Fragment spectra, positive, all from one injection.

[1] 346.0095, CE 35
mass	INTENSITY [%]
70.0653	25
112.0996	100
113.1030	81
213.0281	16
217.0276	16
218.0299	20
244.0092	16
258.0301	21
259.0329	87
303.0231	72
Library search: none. Formula: undetermined. Low-mass fragments fit 70.0653 C4H8N+. RT 9.0 min.

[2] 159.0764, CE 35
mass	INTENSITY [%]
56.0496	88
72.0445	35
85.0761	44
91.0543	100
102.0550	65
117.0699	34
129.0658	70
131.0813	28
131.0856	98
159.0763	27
Ion formula probably C6H11N2O3+. (p = 0.80). RT 9.0 min.
Peak formulas, by exact mass: 159.0763 = C6H11N2O3+ precursor; 131.0813 = C5H11N2O2+; 129.0658 = C5H9N2O2+; 102.0550 = C4H8NO2+; 85.0761 = C4H9N2+; 72.0445 = C3H6NO+; 56.0496 = C3H6N+

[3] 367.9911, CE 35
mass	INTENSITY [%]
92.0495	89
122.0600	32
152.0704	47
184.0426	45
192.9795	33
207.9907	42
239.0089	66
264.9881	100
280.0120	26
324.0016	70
Likely iron adduct ion: FeC9H14NO11+. (p = 0.84). RT 9.1 min.

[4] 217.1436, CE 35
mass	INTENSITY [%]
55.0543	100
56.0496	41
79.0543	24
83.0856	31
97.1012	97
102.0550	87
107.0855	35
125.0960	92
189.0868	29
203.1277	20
Tentatively 10-Methoxy-10-oxodecanoic acid, COC(=O)CCCCCCCCC(=O)O or a related isomer (C11H20O4, [M+H]+). (p = 0.51) The spectrum may be mixed. RT 9.1 min.
Peak formulas, by exact mass: 203.1277 = C10H19O4+; 125.0960 = C8H13O+; 107.0855 = C8H11+; 97.1012 = C7H13+; 83.0856 = C6H11+; 79.0543 = C6H7+; 55.0543 = C4H7+
Chance of each structure for C11H20O4 [M+H]+: Dimethyl azelate, COC(=O)CCCCCCCC(=O)OC, p=0.16; azelaic acid monoethyl ester, CCOC(=O)CCCCCCCC(=O)O, p=0.07; 10-Methoxy-10-oxodecanoic acid, COC(=O)CCCCCCCCC(=O)O, p=0.06; none of these, p=0.71

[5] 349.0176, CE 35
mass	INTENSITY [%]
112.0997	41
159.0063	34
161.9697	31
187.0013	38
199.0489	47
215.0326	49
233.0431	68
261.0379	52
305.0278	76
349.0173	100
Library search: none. Formula: undetermined. Losses from the precursor: CO2 to 305.0278. RT 9.1 min.

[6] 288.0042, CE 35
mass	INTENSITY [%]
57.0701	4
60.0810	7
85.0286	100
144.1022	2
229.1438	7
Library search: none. Formula candidates: C6H12NO8P2+, score 0.30. Low-mass fragments fit 85.0286 C4H5O2+, 60.0810 C3H10N+. The spectrum may be mixed. RT 9.2 min.

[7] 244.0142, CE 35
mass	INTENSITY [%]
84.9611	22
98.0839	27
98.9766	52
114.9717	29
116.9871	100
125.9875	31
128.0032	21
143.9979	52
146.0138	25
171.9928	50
Likely iron adduct ion: FeC7H12N2O4+. (p = 0.89). RT 9.3 min.

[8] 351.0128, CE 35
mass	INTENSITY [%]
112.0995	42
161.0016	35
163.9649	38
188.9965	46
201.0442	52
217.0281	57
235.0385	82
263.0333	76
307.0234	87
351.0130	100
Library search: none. Formula candidates: C10H11N2O10S+, score 0.49. Losses from the precursor: CO2 to 307.0234. RT 9.4 min.

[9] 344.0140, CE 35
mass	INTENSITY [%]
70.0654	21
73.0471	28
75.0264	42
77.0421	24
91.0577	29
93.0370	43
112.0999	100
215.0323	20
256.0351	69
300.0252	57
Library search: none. Formula: undetermined. Losses from the precursor: CO2 to 300.0252. Low-mass fragments fit 70.0654 C4H8N+. The spectrum may be mixed. RT 9.4 min.

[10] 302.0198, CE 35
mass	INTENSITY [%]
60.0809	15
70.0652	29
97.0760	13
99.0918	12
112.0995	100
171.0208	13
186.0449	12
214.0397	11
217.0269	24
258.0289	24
Likely iron adduct ion: FeC9H14N2O6+. A better scan would help confirm this. (p = 0.75). RT 9.5 min.

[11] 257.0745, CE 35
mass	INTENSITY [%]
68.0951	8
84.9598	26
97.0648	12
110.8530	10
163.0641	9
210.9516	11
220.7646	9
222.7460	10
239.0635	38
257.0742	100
Composition C8H14N2NaO6+; not identified further. Possibly formed in the source. RT 9.5 min.

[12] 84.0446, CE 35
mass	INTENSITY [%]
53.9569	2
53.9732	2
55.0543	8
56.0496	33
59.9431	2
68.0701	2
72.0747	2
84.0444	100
Ion C4H6NO+, likely [M+H]+ of C4H5NO; structure open. A better scan would help confirm this. (p = 0.75). RT 9.5 min.
Peak formulas, by exact mass: 84.0444 = C4H6NO+ precursor; 56.0496 = C3H6N+

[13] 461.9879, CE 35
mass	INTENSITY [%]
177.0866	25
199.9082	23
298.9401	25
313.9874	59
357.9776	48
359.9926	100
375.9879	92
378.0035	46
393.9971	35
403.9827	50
Likely inorganic or metal-containing ion. (p = 0.80). RT 9.5 min.

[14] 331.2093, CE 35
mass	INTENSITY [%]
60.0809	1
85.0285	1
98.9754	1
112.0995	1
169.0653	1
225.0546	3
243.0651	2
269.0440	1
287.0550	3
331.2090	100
Composition C15H32NaO6+; not identified further. Another ion of the same compound would help confirm this. RT 9.6 min.

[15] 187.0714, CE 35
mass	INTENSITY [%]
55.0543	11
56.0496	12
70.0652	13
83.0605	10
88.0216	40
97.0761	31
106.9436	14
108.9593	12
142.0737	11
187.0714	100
Composition C7H11N2O4+; not identified further. Another ion of the same compound would help confirm this. (p = 0.98). RT 9.6 min.
Peak formulas, by exact mass: 187.0714 = C7H11N2O4+ precursor; 97.0761 = C5H9N2+; 83.0605 = C4H7N2+; 70.0652 = C4H8N+; 56.0496 = C3H6N+; 55.0543 = C4H7+

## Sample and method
Acquired on: Thermo Orbitrap ID-X tribrid
Run type: pooled QC
This injection: material: Blood (plasma); chromatography: Reversed phase; Thermo Accucore C18 (100 2.1mm, 2.6um)
Data set: Metabolomics of COVID patients
Repository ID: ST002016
